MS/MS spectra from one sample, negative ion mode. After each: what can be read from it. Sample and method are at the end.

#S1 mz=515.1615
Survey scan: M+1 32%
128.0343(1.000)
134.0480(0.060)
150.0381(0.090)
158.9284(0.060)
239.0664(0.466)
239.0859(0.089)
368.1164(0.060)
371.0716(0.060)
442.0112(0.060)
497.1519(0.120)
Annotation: C20H27N4O12-; most likely C20H28N4O12 as [M-H]-. No structure assigned. This scan alone may not settle the call. Estimated probability 0.80. Observed at 8.1 min.
Structure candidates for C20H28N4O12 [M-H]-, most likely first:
0.10 O=C(O)CCC(NC(=O)C(CCC(=O)O)NC(=O)C(CCC(=O)O)NC(=O)C1CCC(=O)N1)C(=O)O (in silico)
0.05 O=C(O)CCC1NC(=O)C(CCC(=O)O)NC(=O)C(CCC(=O)O)NC(=O)C(CCC(=O)O)NC1=O (in silico)
0.85 none of these
Peaks:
128.0343: C5H6NO3-
239.0664: C10H11N2O5-
368.1164: C13H22NO11- (C7H5N3O lost)
497.1519: C20H25N4O11- (H2O lost)

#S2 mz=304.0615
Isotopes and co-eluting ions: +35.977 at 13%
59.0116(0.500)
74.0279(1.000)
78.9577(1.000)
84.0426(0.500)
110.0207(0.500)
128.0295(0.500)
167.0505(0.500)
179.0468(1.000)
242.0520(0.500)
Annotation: Ion formula probably C6H14N3O11-. May be an in-source fragment. Much of the strong signal is not assigned to this ion. Observed at 8.2 min.

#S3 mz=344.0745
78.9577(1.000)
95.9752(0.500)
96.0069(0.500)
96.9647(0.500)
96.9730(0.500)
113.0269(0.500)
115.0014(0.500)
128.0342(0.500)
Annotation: Ion formula probably C12H14N3O9-. This ion alone may not settle the call. Much of the strong signal is not assigned to this ion. Observed at 8.2 min.

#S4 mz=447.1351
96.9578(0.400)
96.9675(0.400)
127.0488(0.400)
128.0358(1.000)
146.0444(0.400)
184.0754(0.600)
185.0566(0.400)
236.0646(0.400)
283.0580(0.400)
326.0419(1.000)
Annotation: Ion formula probably C14H28N2O12P-. This ion alone may not settle the call. Estimated probability 0.53. Observed at 8.2 min.
Peaks:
128.0358: C5H6NO3-
146.0444: C5H8NO4-
185.0566: C7H9N2O4-

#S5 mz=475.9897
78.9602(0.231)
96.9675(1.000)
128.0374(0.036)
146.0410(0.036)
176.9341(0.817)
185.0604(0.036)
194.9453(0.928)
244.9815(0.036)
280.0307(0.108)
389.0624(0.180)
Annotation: Likely inorganic or metal-containing ion. Estimated probability 0.80. Observed at 8.2 min.

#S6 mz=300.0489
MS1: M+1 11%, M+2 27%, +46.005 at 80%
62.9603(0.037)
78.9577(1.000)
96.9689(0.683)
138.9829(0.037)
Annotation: [M-H]- of C8H16NO9P; best candidate, uncertain: N-Acetyl-D-Glucosamine 6-Phosphate, CC(=O)NC1C(O)OC(COP(=O)(O)O)C(O)C1O. Class: Organooxygen compounds. Estimated probability 0.61. Observed at 8.2 min.
Structure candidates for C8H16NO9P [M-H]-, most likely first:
0.61 N-Acetyl-D-Glucosamine 6-Phosphate, CC(=O)NC1C(O)OC(COP(=O)(O)O)C(O)C1O
0.07 CC(=O)NC(C=O)C(O)C(O)C(O)COP(=O)(O)O
0.32 none of these
Peaks:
78.9577: O3P-
96.9689: H2O4P-

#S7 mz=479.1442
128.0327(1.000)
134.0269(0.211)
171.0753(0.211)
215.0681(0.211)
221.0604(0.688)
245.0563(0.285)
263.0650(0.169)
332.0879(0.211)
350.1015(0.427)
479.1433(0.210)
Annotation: Neutral losses: C5H7NO3 to 350.1015. Observed at 8.2 min.

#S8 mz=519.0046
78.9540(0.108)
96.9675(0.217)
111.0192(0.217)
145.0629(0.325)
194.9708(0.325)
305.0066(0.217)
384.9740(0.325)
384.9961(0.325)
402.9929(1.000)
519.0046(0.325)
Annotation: Ion formula probably C13H17N2O16P2-. This ion alone may not settle the call. Observed at 8.2 min.

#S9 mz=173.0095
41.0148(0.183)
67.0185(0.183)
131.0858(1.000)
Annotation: Ion formula C6H5O6-; adduct and structure open. This ion alone may not settle the call. Much of the strong signal is not assigned to this ion. Observed at 8.2 min.

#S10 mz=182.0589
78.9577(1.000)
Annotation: C5H13NO4P-; most likely C5H14NO4P as [M-H]-. No structure assigned. Class: Organic phosphoric acids and derivatives. This scan alone may not settle the call. Estimated probability 0.92. Observed at 8.2 min.
Structure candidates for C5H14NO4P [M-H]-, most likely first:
0.06 2-(propylamino)ethyl dihydrogen phosphate, CCCNCCOP(=O)(O)O (in silico)
0.06 Phosphocholine, C[N+](C)(C)CCOP(=O)([O-])O
0.88 none of these
Peaks:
78.9577: O3P- (C5H13NO lost)

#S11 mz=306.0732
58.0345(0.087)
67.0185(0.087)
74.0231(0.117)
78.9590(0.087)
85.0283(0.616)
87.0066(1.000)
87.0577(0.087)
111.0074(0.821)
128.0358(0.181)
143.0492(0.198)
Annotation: Low-mass fragments fit 87.0577 C3H7N2O-. Observed at 8.2 min.

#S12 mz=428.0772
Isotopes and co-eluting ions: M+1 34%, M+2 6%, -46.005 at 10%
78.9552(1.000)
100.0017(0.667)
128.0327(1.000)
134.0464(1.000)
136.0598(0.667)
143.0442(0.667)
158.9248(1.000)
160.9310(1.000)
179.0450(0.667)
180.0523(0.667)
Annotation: Ion formula probably C13H22N3O9S2-. This ion alone may not settle the call. Estimated probability 0.52. Observed at 8.2 min.
Peaks:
134.0464: C4H8NO4-
179.0450: C8H7N2O3-

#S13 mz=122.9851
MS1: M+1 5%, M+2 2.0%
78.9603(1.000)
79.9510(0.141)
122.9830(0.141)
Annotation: C2H4O4P-; most likely C2H5O4P as [M-H]-. No structure assigned. This scan alone may not settle the call. Estimated probability 0.77. Observed at 8.2 min.
Structure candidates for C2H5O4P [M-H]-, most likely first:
0.25 phosphonoacetaldehyde, O=CCP(=O)(O)O
0.03 oxiran-2-ylphosphonic acid, O=P(O)(O)C1CO1
0.72 none of these
Peaks:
78.9603: O3P- (C2H4O lost)

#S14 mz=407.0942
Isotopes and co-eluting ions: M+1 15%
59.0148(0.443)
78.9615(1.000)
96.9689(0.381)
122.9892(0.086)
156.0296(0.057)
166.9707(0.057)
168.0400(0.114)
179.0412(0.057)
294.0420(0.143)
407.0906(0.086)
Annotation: Low-mass fragments fit 168.0400 C6H6N3O3-, 59.0148 C2H3O2-. Observed at 8.2 min.

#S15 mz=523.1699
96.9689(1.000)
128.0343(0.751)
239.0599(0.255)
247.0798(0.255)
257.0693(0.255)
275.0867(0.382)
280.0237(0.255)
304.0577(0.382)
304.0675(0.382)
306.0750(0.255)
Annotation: Formula candidates: C20H32N2O12P- 0.08. The spectrum may be mixed. Observed at 8.2 min.

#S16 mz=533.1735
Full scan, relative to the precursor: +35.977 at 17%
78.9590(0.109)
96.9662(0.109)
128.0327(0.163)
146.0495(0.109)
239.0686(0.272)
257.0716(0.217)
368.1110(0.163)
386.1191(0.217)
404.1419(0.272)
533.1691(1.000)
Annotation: Ion formula probably C20H29N4O13-. This ion alone may not settle the call. Estimated probability 0.65. Observed at 8.2 min.
Peaks:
239.0686: C10H11N2O5-
368.1110: C15H18N3O8- (C5H11NO5 lost)
386.1191: C15H20N3O9- (C5H9NO4 lost)
533.1691: C20H29N4O13- (precursor)

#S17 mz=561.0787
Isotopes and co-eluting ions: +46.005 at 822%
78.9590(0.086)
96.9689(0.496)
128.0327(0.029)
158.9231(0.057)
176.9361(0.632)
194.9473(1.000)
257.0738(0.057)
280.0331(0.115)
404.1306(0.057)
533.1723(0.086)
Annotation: Likely inorganic or metal-containing ion. Estimated probability 0.80. Observed at 8.2 min.

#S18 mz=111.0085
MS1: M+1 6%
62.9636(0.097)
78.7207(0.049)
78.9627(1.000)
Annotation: C5H3O3-; most likely C5H4O3 as [M-H]-. No structure assigned. Much of the strong signal is not assigned to this ion. Observed at 8.2 min.

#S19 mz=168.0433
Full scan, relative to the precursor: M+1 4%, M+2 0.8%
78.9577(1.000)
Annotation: C4H11NO4P-; most likely C4H12NO4P as [M-H]-. No structure assigned. Class: Organic phosphoric acids and derivatives. This scan alone may not settle the call. Estimated probability 0.92. Observed at 8.2 min.
Structure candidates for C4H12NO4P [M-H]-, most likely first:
0.31 Demanyl phosphate, CN(C)CCOP(=O)(O)O
0.05 2-(ethylamino)ethyl dihydrogen phosphate, CCNCCOP(=O)(O)O
0.64 none of these
Peaks:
78.9577: O3P- (C4H11NO lost)

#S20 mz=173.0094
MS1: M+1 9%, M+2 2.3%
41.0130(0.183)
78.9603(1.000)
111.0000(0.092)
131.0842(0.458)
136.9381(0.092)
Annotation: Ion formula C6H5O6-; adduct and structure open. This ion alone may not settle the call. Much of the strong signal is not assigned to this ion. Observed at 8.2 min.

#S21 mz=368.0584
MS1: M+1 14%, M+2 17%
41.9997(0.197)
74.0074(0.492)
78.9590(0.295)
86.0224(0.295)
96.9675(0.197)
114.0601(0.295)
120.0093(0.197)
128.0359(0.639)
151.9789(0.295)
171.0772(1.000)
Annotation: Ion formula probably C11H18N3O7S2-. Estimated probability 0.58. Observed at 8.2 min.
Structure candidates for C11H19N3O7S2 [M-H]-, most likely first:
0.38 NC(CCC(=O)NC(CSSCC(N)C(=O)O)C(=O)O)C(=O)O
0.04 gamma-glutamylcystine, NC(CCC(=O)C(SSCC(N)C(=O)O)C(N)C(=O)O)C(=O)O
0.58 none of these
Peaks:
41.9997: CNO-
74.0074: C2H4NS-
128.0359: C5H6NO3-
171.0772: C7H11N2O3- (C4H7NO4S2 lost)

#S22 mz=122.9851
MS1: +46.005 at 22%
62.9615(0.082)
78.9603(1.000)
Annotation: C2H4O4P-; most likely C2H5O4P as [M-H]-. No structure assigned. Estimated probability 0.98. Observed at 8.2 min.
Structure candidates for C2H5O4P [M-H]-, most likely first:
0.18 1-hydroxyethenylphosphonic acid, C=C(O)P(=O)(O)O
0.18 phosphonoacetaldehyde, O=CCP(=O)(O)O
0.10 oxiran-2-ylphosphonic acid, O=P(O)(O)C1CO1
0.54 none of these
Peaks:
78.9603: O3P- (C2H4O lost)

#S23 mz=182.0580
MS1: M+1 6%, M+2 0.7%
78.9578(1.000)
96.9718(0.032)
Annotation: C5H13NO4P-; most likely C5H14NO4P as [M-H]-. No structure assigned. Class: Organic phosphoric acids and derivatives. Estimated probability 0.98. Observed at 8.2 min.
Structure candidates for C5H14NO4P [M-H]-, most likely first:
0.07 2-(propylamino)ethyl dihydrogen phosphate, CCCNCCOP(=O)(O)O (in silico)
0.06 Phosphocholine, C[N+](C)(C)CCOP(=O)([O-])O
0.87 none of these
Peaks:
78.9578: O3P- (C5H13NO lost)

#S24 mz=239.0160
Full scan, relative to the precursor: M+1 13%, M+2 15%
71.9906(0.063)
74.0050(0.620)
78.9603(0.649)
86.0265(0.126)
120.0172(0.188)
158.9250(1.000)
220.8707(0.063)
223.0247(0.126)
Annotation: Likely Cystine, NC(CSSCC(N)C(=O)O)C(=O)O (C6H12N2O4S2, [M-H]-). Much of the strong signal is not assigned to this ion. Observed at 8.2 min.

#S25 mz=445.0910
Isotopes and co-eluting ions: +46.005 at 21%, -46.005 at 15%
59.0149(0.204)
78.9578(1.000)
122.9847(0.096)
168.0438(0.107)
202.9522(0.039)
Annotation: Likely inorganic or metal-containing ion. Estimated probability 0.80. Observed at 8.2 min.

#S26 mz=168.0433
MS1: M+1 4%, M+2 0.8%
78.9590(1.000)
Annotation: Ion formula C4H11NO4P-; adduct and structure open. Class: Organic phosphoric acids and derivatives. May be an in-source fragment. Estimated probability 1.00. Observed at 8.2 min.
Peaks:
78.9590: O3P- (C4H11NO lost)

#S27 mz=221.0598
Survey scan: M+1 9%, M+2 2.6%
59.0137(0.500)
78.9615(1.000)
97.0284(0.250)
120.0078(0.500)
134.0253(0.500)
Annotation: Ion formula C7H13N2O4S-; adduct and structure open. This scan alone may not settle the call. Estimated probability 0.98. Observed at 8.2 min.
Peaks:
59.0137: C2H3O2- (C5H10N2O2S lost)
97.0284: C5H5O2- (C2H8N2O2S lost)
134.0253: C7H4NO2- (H9NO2S lost)

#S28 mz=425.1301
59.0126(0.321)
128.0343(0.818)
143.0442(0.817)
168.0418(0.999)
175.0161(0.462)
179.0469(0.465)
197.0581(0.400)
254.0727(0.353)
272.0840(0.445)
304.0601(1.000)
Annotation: Low-mass fragments fit 59.0126 C2H3O2-. Observed at 8.3 min.

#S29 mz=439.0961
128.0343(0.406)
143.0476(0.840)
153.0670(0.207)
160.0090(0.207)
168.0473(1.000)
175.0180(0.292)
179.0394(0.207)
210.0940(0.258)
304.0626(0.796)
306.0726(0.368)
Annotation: Formula candidates: C22H19N2O6S- 0.09. Observed at 8.3 min.

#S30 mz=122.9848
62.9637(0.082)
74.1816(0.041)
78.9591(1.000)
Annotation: C2H4O4P-; most likely C2H5O4P as [M-H]-. No structure assigned. Estimated probability 0.98. Observed at 8.3 min.
Structure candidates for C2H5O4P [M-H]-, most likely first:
0.18 1-hydroxyethenylphosphonic acid, C=C(O)P(=O)(O)O
0.18 phosphonoacetaldehyde, O=CCP(=O)(O)O
0.10 oxiran-2-ylphosphonic acid, O=P(O)(O)C1CO1
0.54 none of these
Peaks:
78.9591: O3P- (C2H4O lost)

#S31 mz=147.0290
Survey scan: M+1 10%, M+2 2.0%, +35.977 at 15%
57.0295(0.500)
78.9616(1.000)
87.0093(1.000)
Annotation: Ion formula probably C5H7O5-. This scan alone may not settle the call. Much of the strong signal is not assigned to this ion. Observed at 8.3 min.

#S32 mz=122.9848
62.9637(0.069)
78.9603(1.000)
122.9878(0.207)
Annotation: C2H4O4P-; most likely C2H5O4P as [M-H]-. No structure assigned. Estimated probability 0.98. Observed at 8.3 min.
Structure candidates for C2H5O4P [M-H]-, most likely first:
0.18 1-hydroxyethenylphosphonic acid, C=C(O)P(=O)(O)O
0.18 phosphonoacetaldehyde, O=CCP(=O)(O)O
0.10 oxiran-2-ylphosphonic acid, O=P(O)(O)C1CO1
0.54 none of these
Peaks:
78.9603: O3P- (C2H4O lost)

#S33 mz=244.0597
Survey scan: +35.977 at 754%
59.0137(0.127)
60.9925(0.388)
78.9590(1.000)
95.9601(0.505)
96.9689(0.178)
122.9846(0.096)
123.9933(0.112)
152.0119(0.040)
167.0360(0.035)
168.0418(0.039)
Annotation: Ion formula probably C6H15NO7P-. This ion alone may not settle the call. Estimated probability 0.70. Observed at 8.3 min.
Peaks:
59.0137: C2H3O2- (C4H12NO5P lost)
60.9925: CHO3- (C5H14NO4P lost)
78.9590: O3P- (C6H15NO4 lost)
96.9689: H2O4P- (C6H13NO3 lost)
122.9846: C2H4O4P- (C4H11NO3 lost)

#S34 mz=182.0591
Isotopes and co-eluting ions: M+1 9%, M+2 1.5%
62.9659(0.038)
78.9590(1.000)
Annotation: C5H13NO4P-; most likely C5H14NO4P as [M-H]-. No structure assigned. Class: Organic phosphoric acids and derivatives. Estimated probability 0.98. Observed at 8.3 min.
Structure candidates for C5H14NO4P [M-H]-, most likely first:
0.07 2-(propylamino)ethyl dihydrogen phosphate, CCCNCCOP(=O)(O)O (in silico)
0.06 Phosphocholine, C[N+](C)(C)CCOP(=O)([O-])O
0.87 none of these
Peaks:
78.9590: O3P- (C5H13NO lost)

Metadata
Organism or sample type: Homo sapiens
MS platform: ABI Sciex 6600 TripleTOF
Preparation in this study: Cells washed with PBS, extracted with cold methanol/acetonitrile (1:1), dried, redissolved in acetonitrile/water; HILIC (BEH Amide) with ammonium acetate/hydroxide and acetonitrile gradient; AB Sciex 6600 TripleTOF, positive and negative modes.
Sample: strain: PLC/PRF/5 (PLC) hepatocellular carcinoma cell line; material: Cultured cells; genotype: circLARP2 knockout; chromatography: HILIC; ACQUITY UPLC BEH Amide (100 x 2.1mm,1.7um)
Title: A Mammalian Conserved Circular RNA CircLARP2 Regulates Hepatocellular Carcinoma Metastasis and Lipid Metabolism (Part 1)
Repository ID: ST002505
